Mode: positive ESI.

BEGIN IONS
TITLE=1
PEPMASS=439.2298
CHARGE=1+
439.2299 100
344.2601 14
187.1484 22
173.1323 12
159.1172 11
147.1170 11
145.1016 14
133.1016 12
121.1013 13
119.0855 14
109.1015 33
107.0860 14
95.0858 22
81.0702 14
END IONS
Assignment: Likely formula C21H36O8 ([M+Na]+, ion C21H36NaO8+). RT = 4.9 min.
Assigned peaks: 81.0702: C6H9+; 95.0858: C7H11+; 107.0860: C8H11+; 109.1015: C8H13+; 119.0855: C9H11+; 121.1013: C9H13+; 133.1016: C10H13+; 145.1016: C11H13+; 147.1170: C11H15+; 159.1172: C12H15+; 173.1323: C13H17+; 187.1484: C14H19+; 439.2299: C21H36NaO8+ (precursor)

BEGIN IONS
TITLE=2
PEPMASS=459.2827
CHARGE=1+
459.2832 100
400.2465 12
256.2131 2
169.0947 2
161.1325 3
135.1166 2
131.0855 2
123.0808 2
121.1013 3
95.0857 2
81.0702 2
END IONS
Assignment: Small ions: 161.1325 C12H17+, 135.1166 C10H15+, 131.0855 C10H11+, 123.0808 C8H11O+, 121.1013 C9H13+, 95.0857 C7H11+, 81.0702 C6H9+. No formula scored well. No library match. RT = 5.0 min

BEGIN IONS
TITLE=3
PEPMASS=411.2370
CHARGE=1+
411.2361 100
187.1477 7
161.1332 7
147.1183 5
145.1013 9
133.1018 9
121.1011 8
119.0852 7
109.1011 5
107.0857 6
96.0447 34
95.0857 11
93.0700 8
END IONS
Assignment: Tentative composition C22H35O7+. This ion alone may not settle the call. RT = 4.7 min.
Assigned peaks: 93.0700: C7H9+; 95.0857: C7H11+; 107.0857: C8H11+; 109.1011: C8H13+; 119.0852: C9H11+; 121.1011: C9H13+; 133.1018: C10H13+; 145.1013: C11H13+; 161.1332: C12H17+; 187.1477: C14H19+; 411.2361: C22H35O7+ (precursor)

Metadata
Organism or sample type: Rattus norvegicus
MS platform: Q Exactive
Preparation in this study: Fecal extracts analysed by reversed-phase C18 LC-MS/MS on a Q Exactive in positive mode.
Treatment: control diet
Material: feces
Data set: ONR Primary - Rat - fecal
